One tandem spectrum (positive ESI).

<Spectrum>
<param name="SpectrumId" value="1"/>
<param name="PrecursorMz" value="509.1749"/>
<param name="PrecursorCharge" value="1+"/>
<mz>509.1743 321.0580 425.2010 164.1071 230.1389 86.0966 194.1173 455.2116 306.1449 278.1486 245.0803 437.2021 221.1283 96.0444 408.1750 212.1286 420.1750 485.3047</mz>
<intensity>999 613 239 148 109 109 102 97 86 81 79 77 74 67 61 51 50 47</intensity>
<label>"C18H34KN2O12+ precursor" "C10H18KO9+" "C18H33O11+" "C10H14NO+" "C11H20NO4+" "C5H12N+" "C11H16NO2+" "" "C17H22O5+•" "" "C14H13O4+" "" "C12H17N2O2+" "C5H6NO+" "" "C11H18NO3+" "" ""</label>
</Spectrum>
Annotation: Ion C18H34KN2O12+, likely [M+K]+ of C18H34N2O12; structure open. This ion alone may not settle the call. Retention 17 s.

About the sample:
Organism or sample type: Homo sapiens
Instrument: Q Exactive
Study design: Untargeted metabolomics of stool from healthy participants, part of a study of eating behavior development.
Material: stool
Method: C18 RP-UHPLC, Q Exactive, positive mode
Extract: ethanol-water (9:1)
Clinical group: healthy
Dataset: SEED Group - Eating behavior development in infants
Tags: Metabolomics
MassIVE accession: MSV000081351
